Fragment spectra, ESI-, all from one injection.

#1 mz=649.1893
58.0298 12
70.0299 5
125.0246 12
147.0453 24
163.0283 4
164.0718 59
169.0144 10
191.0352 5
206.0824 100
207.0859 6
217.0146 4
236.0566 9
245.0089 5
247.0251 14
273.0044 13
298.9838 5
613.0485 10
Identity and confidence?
Candidate ion formulas, none certain: C29H33N2O15- (score 0.74, explains 86%). The first would be C29H34N2O15 as [M-H]-. Under C29H33N2O15-: fragment formulas: 247.0251 C12H7O6-, 236.0566 C11H10NO5-, 206.0824 C11H12NO3-, 191.0352 C10H7O4-, 169.0144 C7H5O5-, 164.0718 C9H10NO2-, 147.0453 C9H7O2-, 125.0246 C6H5O3-, 70.0299 C3H4NO-, 58.0298 C2H4NO-. Energy setting: 27.5.

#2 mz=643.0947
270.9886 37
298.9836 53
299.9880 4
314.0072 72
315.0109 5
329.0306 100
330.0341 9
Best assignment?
Tentatively COc1c(O)cc2c(=O)oc3c(OC)c(OC4OC(COC(=O)c5cc(O)c(O)c(O)c5)C(O)C(O)C4O)cc4c(=O)oc1c2c34 or a related isomer (C29H24O17, [M-H]-). Likely class: Tannins. (p = 0.58). Energy setting: 27.5.
Candidates for C29H24O17 [M-H]-, with the chance of each: 58% COc1c(O)cc2c(=O)oc3c(OC)c(OC4OC(COC(=O)c5cc(O)c(O)c(O)c5)C(O)C(O)C4O)cc4c(=O)oc1c2c34; 5% COc1c(O)cc2c(=O)oc3c(OC)c(OC4OC(CO)C(O)C(OC(=O)c5cc(O)c(O)c(O)c5)C4O)cc4c(=O)oc1c2c34 (in silico); 3% COc1cc2c(=O)oc3c(O)c(OC4OC(CO)C(O)C(OC(=O)c5cc(O)c(O)c(O)c5)C4O)cc4c(=O)oc(c1OC)c2c34 (in silico); 34% none of these
Fragment ions: m/z 329.0306 C16H9O8-

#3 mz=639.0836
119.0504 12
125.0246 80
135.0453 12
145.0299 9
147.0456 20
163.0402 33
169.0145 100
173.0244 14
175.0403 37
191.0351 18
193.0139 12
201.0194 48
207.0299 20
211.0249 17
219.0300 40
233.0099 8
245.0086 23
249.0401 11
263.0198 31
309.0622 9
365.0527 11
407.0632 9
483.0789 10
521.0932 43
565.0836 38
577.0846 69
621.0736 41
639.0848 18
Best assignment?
Best ion formula, uncertain: C26H23O19-. (p = 0.83). Energy setting: 27.5.
Fragment ions: m/z 119.0504 C8H7O-; m/z 125.0246 C6H5O3-; m/z 135.0453 C8H7O2-; m/z 145.0299 C9H5O2-; m/z 147.0456 C9H7O2-; m/z 163.0402 C9H7O3-; m/z 169.0145 C7H5O5-; m/z 175.0403 C10H7O3-; m/z 191.0351 C10H7O4-; m/z 193.0139 C9H5O5-; m/z 207.0299 C10H7O5-; m/z 211.0249 C9H7O6-; m/z 219.0300 C11H7O5-; m/z 249.0401 C12H9O6-; m/z 263.0198 C12H7O7-; m/z 309.0622 C14H13O8-; m/z 365.0527 C16H13O10-; m/z 407.0632 C18H15O11-; m/z 483.0789 C20H19O14-; m/z 521.0932 C23H21O14-; m/z 565.0836 C24H21O16-; m/z 577.0846 C25H21O16-; m/z 621.0736 C26H21O18-; m/z 639.0848 C26H23O19- (precursor)

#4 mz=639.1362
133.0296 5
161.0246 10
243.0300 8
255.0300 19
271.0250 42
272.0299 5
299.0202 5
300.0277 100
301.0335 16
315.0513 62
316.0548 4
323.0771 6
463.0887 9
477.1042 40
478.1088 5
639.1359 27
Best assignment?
Tentatively Quercetin-3-O-(6"-feruloyl)-.beta.-galactopyranoside, COc1cc(C=CC(=O)OCC2OC(Oc3c(-c4ccc(O)c(O)c4)oc4cc(O)cc(O)c4c3=O)C(O)C(O)C2O)ccc1O or a related isomer (C31H28O15, [M-H]-). Likely class: Flavonoids. (p = 0.52). Energy setting: 27.5.
Candidates for C31H28O15 [M-H]-, with the chance of each: 38% Quercetin-3-O-(6"-feruloyl)-.beta.-galactopyranoside, COc1cc(C=CC(=O)OCC2OC(Oc3c(-c4ccc(O)c(O)c4)oc4cc(O)cc(O)c4c3=O)C(O)C(O)C2O)ccc1O; 3% COc1ccc(C=CC(=O)OCC2OC(Oc3c(-c4ccc(O)c(O)c4)oc4cc(O)cc(O)c4c3=O)C(O)C(O)C2O)cc1O (in silico); 59% none of these
Fragment ions: m/z 133.0296 C8H5O2-; m/z 161.0246 C9H5O3-; m/z 243.0300 C13H7O5-; m/z 300.0277 C15H8O7-•; m/z 315.0513 C16H11O7-; m/z 323.0771 C15H15O8-; m/z 463.0887 C21H19O12-; m/z 477.1042 C22H21O12-; m/z 639.1359 C31H27O15- (precursor)

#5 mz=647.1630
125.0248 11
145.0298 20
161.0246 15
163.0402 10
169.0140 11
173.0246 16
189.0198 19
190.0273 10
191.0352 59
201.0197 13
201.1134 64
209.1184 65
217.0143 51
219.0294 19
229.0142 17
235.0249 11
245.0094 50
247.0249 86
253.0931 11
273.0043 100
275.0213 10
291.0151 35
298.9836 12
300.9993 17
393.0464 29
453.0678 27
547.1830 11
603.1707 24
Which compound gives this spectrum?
Best ion formula, uncertain: C30H31O16-. (p = 0.69). Energy setting: 27.5.
Fragment ions: m/z 125.0248 C6H5O3-; m/z 145.0298 C9H5O2-; m/z 161.0246 C9H5O3-; m/z 163.0402 C9H7O3-; m/z 169.0140 C7H5O5-; m/z 190.0273 C10H6O4-•; m/z 191.0352 C10H7O4-; m/z 201.1134 C10H17O4-; m/z 209.1184 C12H17O3-; m/z 219.0294 C11H7O5-; m/z 235.0249 C11H7O6-; m/z 247.0249 C12H7O6-; m/z 253.0931 C9H17O8-; m/z 291.0151 C13H7O8-; m/z 393.0464 C17H13O11-; m/z 453.0678 C19H17O13-; m/z 547.1830 C27H31O12-

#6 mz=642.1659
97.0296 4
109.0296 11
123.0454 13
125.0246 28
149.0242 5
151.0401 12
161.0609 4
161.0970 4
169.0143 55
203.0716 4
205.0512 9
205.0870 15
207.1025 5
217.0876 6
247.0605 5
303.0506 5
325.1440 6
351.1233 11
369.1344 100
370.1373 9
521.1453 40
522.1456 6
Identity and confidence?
By mass alone: 149.0242 C8H5O3-, 125.0246 C6H5O3-, 123.0454 C7H7O2-, 109.0296 C6H5O2-. Energy setting: 27.5.

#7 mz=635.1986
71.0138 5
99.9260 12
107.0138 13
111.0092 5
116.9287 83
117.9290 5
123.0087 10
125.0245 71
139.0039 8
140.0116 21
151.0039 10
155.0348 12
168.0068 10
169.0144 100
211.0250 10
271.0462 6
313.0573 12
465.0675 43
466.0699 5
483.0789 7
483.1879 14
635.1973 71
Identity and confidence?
Likely formula C30H36O15 ([M-H]-, ion C30H35O15-). (p = 0.87). Energy setting: 27.5.
Candidates for C30H36O15 [M-H]-, with the chance of each: 10% CC(C)(O)C1CC=C(COC2OC(COC(=O)c3cc(O)c(O)c(O)c3)C(OC(=O)c3cc(O)c(O)c(O)c3)C(O)C2O)CC1; 90% none of these
Fragment ions: m/z 71.0138 C3H3O2-; m/z 111.0092 C5H3O3-; m/z 125.0245 C6H5O3-; m/z 140.0116 C6H4O4-•; m/z 155.0348 C7H7O4-; m/z 169.0144 C7H5O5-; m/z 211.0250 C9H7O6-; m/z 271.0462 C11H11O8-; m/z 313.0573 C13H13O9-; m/z 465.0675 C20H17O13-; m/z 483.0789 C20H19O14-; m/z 483.1879 C23H31O11-; m/z 635.1973 C30H35O15- (precursor)

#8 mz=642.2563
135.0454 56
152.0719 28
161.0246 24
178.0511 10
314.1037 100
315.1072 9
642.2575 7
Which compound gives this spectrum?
Best ion formula, uncertain: C33H40NO12-. (p = 0.59). Energy setting: 27.5.
Fragment ions: m/z 135.0454 C8H7O2-; m/z 152.0719 C8H10NO2-; m/z 161.0246 C9H5O3-; m/z 178.0511 C9H8NO3-; m/z 314.1037 C17H16NO5-; m/z 642.2575 C33H40NO12- (precursor)

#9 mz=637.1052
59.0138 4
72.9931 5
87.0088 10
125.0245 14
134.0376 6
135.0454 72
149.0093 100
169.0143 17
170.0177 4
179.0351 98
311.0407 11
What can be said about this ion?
Best ion formula, uncertain: C27H25O18-. (p = 0.61). Energy setting: 27.5.
Fragment ions: m/z 59.0138 C2H3O2-; m/z 72.9931 C2HO3-; m/z 87.0088 C3H3O3-; m/z 125.0245 C6H5O3-; m/z 135.0454 C8H7O2-; m/z 149.0093 C4H5O6-; m/z 169.0143 C7H5O5-; m/z 179.0351 C9H7O4-; m/z 311.0407 C13H11O9-

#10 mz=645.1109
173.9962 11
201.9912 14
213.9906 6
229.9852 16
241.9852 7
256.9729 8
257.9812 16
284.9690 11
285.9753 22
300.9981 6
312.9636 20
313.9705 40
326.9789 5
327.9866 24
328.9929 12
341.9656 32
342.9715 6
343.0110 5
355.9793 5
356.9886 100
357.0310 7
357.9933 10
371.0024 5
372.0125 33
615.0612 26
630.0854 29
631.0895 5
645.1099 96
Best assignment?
Best ion formula, uncertain: C29H25O17-. (p = 0.83). Energy setting: 27.5.
Fragment ions: m/z 357.0310 C10H13O14-; m/z 630.0854 C28H22O17-•; m/z 645.1099 C29H25O17- (precursor)

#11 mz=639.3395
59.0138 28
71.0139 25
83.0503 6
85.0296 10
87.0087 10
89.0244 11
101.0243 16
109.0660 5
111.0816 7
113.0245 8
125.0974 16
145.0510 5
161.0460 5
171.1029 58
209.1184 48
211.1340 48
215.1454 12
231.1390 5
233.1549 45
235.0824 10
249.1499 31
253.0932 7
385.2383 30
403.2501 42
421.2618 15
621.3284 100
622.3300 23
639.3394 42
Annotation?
Best ion formula, uncertain: C33H51O12-. (p = 0.63). Energy setting: 27.5.
Fragment ions: m/z 59.0138 C2H3O2-; m/z 71.0139 C3H3O2-; m/z 83.0503 C5H7O-; m/z 85.0296 C4H5O2-; m/z 87.0087 C3H3O3-; m/z 89.0244 C3H5O3-; m/z 101.0243 C4H5O3-; m/z 109.0660 C7H9O-; m/z 111.0816 C7H11O-; m/z 113.0245 C5H5O3-; m/z 125.0974 C8H13O-; m/z 145.0510 C6H9O4-; m/z 161.0460 C6H9O5-; m/z 171.1029 C9H15O3-; m/z 209.1184 C12H17O3-; m/z 211.1340 C12H19O3-; m/z 215.1454 C15H19O-; m/z 231.1390 C15H19O2-; m/z 233.1549 C15H21O2-; m/z 235.0824 C9H15O7-; m/z 249.1499 C15H21O3-; m/z 253.0932 C9H17O8-; m/z 385.2383 C24H33O4-; m/z 403.2501 C24H35O5-; m/z 621.3284 C33H49O11-; m/z 639.3394 C33H51O12- (precursor)

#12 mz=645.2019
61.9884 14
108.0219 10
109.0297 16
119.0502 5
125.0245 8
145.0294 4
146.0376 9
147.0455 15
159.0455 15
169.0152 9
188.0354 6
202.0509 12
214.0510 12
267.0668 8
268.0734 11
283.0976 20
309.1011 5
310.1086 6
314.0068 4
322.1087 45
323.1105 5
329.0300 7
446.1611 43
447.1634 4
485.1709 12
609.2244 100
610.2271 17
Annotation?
Best ion formula, uncertain: C35H34ClN2O8-. (p = 0.71). Energy setting: 27.5.
Fragment ions: m/z 108.0219 C3H7ClNO-; m/z 109.0297 C6H5O2-; m/z 119.0502 C8H7O-; m/z 125.0245 C6H5O3-; m/z 145.0294 C9H5O2-; m/z 146.0376 C6H9ClNO-; m/z 147.0455 C9H7O2-; m/z 159.0455 C10H7O2-; m/z 169.0152 C7H5O5-; m/z 188.0354 C10H6NO3-; m/z 202.0509 C11H8NO3-; m/z 214.0510 C12H8NO3-; m/z 267.0668 C16H11O4-; m/z 283.0976 C17H15O4-; m/z 309.1011 C15H18ClN2O3-; m/z 310.1086 C18H16NO4-; m/z 314.0068 C12H9ClNO7-; m/z 322.1087 C19H16NO4-; m/z 329.0300 C16H9O8-; m/z 446.1611 C26H24NO6-; m/z 609.2244 C35H33N2O8-

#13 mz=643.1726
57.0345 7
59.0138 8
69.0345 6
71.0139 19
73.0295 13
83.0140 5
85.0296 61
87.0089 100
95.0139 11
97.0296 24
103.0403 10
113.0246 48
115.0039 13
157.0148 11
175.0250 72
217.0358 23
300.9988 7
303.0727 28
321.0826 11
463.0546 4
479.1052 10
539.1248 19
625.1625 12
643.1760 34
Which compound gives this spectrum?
Tentatively CC1OC(O)C(OC2OC(C(=O)O)C(OC3OC(C)C(O)C(O)C3OC3OC(C(=O)O)=CC(O)C3O)C(O)C2O)C(O)C1O or a related isomer (C24H36O20, [M-H]-). (p = 0.52). Energy setting: 27.5.
Candidates for C24H36O20 [M-H]-, with the chance of each: 34% CC1OC(O)C(OC2OC(C(=O)O)C(OC3OC(C)C(O)C(O)C3OC3OC(C(=O)O)=CC(O)C3O)C(O)C2O)C(O)C1O; 66% none of these
Fragment ions: m/z 57.0345 C3H5O-; m/z 59.0138 C2H3O2-; m/z 69.0345 C4H5O-; m/z 71.0139 C3H3O2-; m/z 73.0295 C3H5O2-; m/z 83.0140 C4H3O2-; m/z 85.0296 C4H5O2-; m/z 87.0089 C3H3O3-; m/z 95.0139 C5H3O2-; m/z 97.0296 C5H5O2-; m/z 103.0403 C4H7O3-; m/z 113.0246 C5H5O3-; m/z 115.0039 C4H3O4-; m/z 157.0148 C6H5O5-; m/z 175.0250 C6H7O6-; m/z 217.0358 C8H9O7-; m/z 303.0727 C12H15O9-; m/z 321.0826 C12H17O10-; m/z 479.1052 C18H23O15-; m/z 539.1248 C20H27O17-; m/z 625.1625 C24H33O19-; m/z 643.1760 C24H35O20- (precursor)

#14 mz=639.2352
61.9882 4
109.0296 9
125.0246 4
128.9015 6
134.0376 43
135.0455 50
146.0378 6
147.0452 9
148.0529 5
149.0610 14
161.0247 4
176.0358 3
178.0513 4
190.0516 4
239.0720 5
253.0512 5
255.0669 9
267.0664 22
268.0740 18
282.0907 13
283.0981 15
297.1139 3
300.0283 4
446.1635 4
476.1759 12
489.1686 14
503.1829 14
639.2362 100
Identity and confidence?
Candidate ion formulas, none certain: C36H35N2O9- (score 0.28, explains 96%). By mass alone: 125.0246 C6H5O3-, 109.0296 C6H5O2-. Energy setting: 27.5.

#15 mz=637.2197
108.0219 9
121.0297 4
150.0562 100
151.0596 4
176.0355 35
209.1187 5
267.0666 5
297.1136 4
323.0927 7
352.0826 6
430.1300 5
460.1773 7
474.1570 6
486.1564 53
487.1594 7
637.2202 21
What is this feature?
Best ion formula, uncertain: C36H33N2O9-. (p = 0.83). Energy setting: 27.5.
Fragment ions: m/z 121.0297 C7H5O2-; m/z 150.0562 C8H8NO2-; m/z 176.0355 C9H6NO3-; m/z 209.1187 C12H17O3-; m/z 267.0666 C16H11O4-; m/z 297.1136 C18H17O4-; m/z 323.0927 C19H15O5-; m/z 352.0826 C19H14NO6-; m/z 430.1300 C25H20NO6-; m/z 460.1773 C27H26NO6-; m/z 474.1570 C27H24NO7-; m/z 486.1564 C28H24NO7-; m/z 637.2202 C36H33N2O9- (precursor)

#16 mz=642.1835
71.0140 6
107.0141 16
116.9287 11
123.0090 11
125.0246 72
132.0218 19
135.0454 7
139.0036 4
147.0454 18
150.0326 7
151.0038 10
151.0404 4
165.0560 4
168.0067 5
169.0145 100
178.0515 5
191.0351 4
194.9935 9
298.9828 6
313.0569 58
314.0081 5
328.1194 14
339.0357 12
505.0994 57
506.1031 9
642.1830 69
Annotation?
Candidate ion formulas, none certain: C31H32NO14- (score 0.83, explains 93%). The first would be C31H33NO14 as [M-H]-. Under C31H32NO14-: peaks explained: 505.0994 C23H21O13-, 339.0357 C14H11O10-, 328.1194 C18H18NO5-, 313.0569 C13H13O9-, 191.0351 C10H7O4-, 178.0515 C9H8NO3-, 169.0145 C7H5O5-, 165.0560 C9H9O3-, 151.0404 C8H7O3-, 147.0454 C9H7O2-, 135.0454 C8H7O2-, 125.0246 C6H5O3-, 71.0140 C3H3O2-. Energy setting: 27.5.

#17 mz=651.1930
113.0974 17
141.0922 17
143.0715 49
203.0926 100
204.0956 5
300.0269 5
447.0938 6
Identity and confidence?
Best ion formula, uncertain: C30H35O16-. (p = 0.81). Energy setting: 27.5.
Fragment ions: m/z 113.0974 C7H13O-; m/z 141.0922 C8H13O2-; m/z 143.0715 C7H11O3-; m/z 203.0926 C9H15O5-; m/z 447.0938 C21H19O11-

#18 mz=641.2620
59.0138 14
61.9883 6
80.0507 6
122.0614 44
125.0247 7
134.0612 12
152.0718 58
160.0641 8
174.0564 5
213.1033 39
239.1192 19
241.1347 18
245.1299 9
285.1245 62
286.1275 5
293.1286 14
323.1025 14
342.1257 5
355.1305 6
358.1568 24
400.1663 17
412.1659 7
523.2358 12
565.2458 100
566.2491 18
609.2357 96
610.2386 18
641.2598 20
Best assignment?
Tentatively Ep-PxB-6, C=CC1=C(C)C(=Cc2[nH]c(C3c4[nH]c(Cc5[nH]c(C=O)c(C)c5CCO)c(C)c4C(=O)C3C(=O)OC)c(CCC(=O)O)c2C)NC1=O or a related isomer (C35H38N4O8, [M-H]-). (p = 0.60). Energy setting: 27.5.
Candidates for C35H38N4O8 [M-H]-, with the chance of each: 27% Ep-PxB-6, C=CC1=C(C)C(=Cc2[nH]c(C3c4[nH]c(Cc5[nH]c(C=O)c(C)c5CCO)c(C)c4C(=O)C3C(=O)OC)c(CCC(=O)O)c2C)NC1=O; 73% none of these
Fragment ions: m/z 59.0138 C2H3O2-; m/z 80.0507 C5H6N-; m/z 122.0614 C7H8NO-; m/z 125.0247 C6H5O3-; m/z 134.0612 C8H8NO-; m/z 152.0718 C8H10NO2-; m/z 174.0564 C10H8NO2-; m/z 213.1033 C13H13N2O-; m/z 239.1192 C15H15N2O-; m/z 241.1347 C15H17N2O-; m/z 245.1299 C14H17N2O2-; m/z 285.1245 C16H17N2O3-; m/z 323.1025 C15H17NO7-•; m/z 342.1257 C21H16N3O2-; m/z 355.1305 C19H19N2O5-; m/z 358.1568 C22H20N3O2-; m/z 400.1663 C24H22N3O3-; m/z 565.2458 C33H33N4O5-; m/z 609.2357 C34H33N4O7-; m/z 641.2598 C35H37N4O8- (precursor)

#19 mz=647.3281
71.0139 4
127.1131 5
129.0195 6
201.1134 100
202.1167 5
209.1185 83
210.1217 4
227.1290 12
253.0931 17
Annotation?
Likely formula C31H52O14 ([M-H]-, ion C31H51O14-). (p = 0.84). Energy setting: 27.5.
Fragment ions: m/z 71.0139 C3H3O2-; m/z 127.1131 C8H15O-; m/z 129.0195 C5H5O4-; m/z 201.1134 C10H17O4-; m/z 209.1185 C12H17O3-; m/z 227.1290 C12H19O4-; m/z 253.0931 C9H17O8-

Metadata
Source given for the study: Persicaria chinensis
MS platform: Q Exactive
Data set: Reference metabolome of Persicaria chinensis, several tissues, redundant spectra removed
